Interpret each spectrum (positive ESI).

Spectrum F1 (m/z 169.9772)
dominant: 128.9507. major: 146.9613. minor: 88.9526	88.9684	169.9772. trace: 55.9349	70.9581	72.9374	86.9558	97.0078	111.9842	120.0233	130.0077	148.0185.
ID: Likely inorganic or metal-containing ion. Elutes at 183 s.

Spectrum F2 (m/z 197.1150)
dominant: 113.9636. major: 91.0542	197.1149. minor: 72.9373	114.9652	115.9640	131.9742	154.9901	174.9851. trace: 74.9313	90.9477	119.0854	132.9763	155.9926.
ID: Not annotated. Elutes at 184 s.

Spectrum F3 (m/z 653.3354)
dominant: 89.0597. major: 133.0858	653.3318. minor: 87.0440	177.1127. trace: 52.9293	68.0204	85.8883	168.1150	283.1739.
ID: Likely formula C28H54O15 ([M+Na]+, ion C28H54NaO15+). This ion alone may not settle the call. Elutes at 182 s.
Peaks:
653.3318 precursor
283.1739 C12H27O7+
177.1127 C8H17O4+
133.0858 C6H13O3+
89.0597 C4H9O2+
87.0440 C4H7O2+

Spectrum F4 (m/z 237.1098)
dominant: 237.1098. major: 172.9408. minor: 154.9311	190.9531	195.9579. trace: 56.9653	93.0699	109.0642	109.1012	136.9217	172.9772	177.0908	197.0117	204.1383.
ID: Best ion formula, uncertain: C11H18NaO4+. This ion alone may not settle the call. Elutes at 179 s.

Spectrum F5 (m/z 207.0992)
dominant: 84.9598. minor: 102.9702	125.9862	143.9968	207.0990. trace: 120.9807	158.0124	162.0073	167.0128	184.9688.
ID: Best ion formula, uncertain: C10H16NaO3+. This ion alone may not settle the call. Much of the strong signal is not assigned to this ion. Elutes at 176 s.

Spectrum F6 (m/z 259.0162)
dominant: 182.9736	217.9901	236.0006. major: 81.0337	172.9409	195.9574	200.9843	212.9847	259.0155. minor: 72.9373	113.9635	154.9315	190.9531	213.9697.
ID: Likely inorganic or metal-containing ion. Elutes at 179 s.

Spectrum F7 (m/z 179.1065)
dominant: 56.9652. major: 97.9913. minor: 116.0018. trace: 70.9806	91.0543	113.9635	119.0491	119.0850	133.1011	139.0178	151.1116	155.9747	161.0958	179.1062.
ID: Composition C11H15O2+; not identified further. A better scan would help confirm this. Much of the strong signal is not assigned to this ion. Elutes at 170 s.

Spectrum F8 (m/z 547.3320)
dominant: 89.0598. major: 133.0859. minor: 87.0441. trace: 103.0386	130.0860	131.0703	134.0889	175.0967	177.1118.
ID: [M+H]+ of C24H50O13, probably dodecaethylene glycol, OCCOCCOCCOCCOCCOCCOCCOCCOCCOCCOCCOCCO. Likely class: Organooxygen compounds. Elutes at 178 s.
Possible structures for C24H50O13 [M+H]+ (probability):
dodecaethylene glycol, OCCOCCOCCOCCOCCOCCOCCOCCOCCOCCOCCOCCO: 0.84
other: 0.16
Peaks:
177.1118 C8H17O4+
133.0859 C6H13O3+
89.0598 C4H9O2+
87.0441 C4H7O2+

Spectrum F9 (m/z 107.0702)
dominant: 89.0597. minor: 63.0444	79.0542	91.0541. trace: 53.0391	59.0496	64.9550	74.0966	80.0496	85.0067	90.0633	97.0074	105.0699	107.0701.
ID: [M+H]+ of C4H10O3, probably Diethylene glycol, OCCOCCO. A better scan would help confirm this. Elutes at 181 s.
Possible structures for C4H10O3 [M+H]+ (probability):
Diethylene glycol, OCCOCCO: 0.73
other: 0.27
Peaks:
107.0701 precursor
89.0597 C4H9O2+ (H2O lost)
63.0444 C2H7O2+ (C2H4O lost)
59.0496 C3H7O+ (CH4O2 lost)

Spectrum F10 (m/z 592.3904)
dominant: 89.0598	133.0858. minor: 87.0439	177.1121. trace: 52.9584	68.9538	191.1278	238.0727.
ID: Likely formula C26H54O13 ([M+NH4]+, ion C26H58NO13+). Likely class: Organooxygen compounds. Elutes at 178 s.
Possible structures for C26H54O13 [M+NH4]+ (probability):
CCOCCOCCOCCOCCOCCOCCOCCOCCOCCOCCOCCOCCO: 0.43
OCCOCCOCCOCCOCCOCCCCOCCOCCOCCOCCOCCOCCO: 0.05
other: 0.52
Peaks:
191.1278 C9H19O4+
177.1121 C8H17O4+
133.0858 C6H13O3+
89.0598 C4H9O2+
87.0439 C4H7O2+

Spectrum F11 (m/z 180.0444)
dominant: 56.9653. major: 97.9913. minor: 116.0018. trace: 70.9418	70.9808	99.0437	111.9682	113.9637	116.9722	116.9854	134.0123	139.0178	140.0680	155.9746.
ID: Reads as calcium adduct ion (CaC6H10N3O+). Elutes at 174 s.

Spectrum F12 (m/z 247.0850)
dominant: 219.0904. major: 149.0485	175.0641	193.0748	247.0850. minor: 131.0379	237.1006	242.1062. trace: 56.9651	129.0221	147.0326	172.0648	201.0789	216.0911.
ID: Reads as calcium adduct ion (CaC9H19O5+). Elutes at 181 s.

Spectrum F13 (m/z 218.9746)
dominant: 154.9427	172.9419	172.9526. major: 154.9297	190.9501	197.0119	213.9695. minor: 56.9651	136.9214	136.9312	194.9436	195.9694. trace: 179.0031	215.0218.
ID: Likely inorganic or metal-containing ion. Elutes at 177 s.

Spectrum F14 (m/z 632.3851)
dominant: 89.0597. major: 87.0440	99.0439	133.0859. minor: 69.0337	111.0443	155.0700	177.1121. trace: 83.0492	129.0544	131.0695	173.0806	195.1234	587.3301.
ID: Best ion formula, uncertain: C28H58NO14+. Elutes at 175 s.
Peaks:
195.1234 C8H19O5+
177.1121 C8H17O4+
173.0806 C8H13O4+
155.0700 C8H11O3+
133.0859 C6H13O3+
131.0695 C6H11O3+
129.0544 C6H9O3+
111.0443 C6H7O2+
99.0439 C5H7O2+
89.0597 C4H9O2+
87.0440 C4H7O2+
83.0492 C5H7O+
69.0337 C4H5O+

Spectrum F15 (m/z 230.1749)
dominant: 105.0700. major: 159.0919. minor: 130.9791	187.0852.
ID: Best ion formula, uncertain: C12H24NO3+. Elutes at 176 s.
Peaks:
105.0700 C8H9+ (C4H15NO3 lost)

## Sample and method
Species: Mus musculus
Mass spectrometer: Q Exactive
Extract: methanol-water (4:1)
Method: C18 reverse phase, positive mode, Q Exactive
Treatment: sleep deprivation
Strain: C57BL/6N
Material: serum
Dataset: ONR Primary - plasma
MassIVE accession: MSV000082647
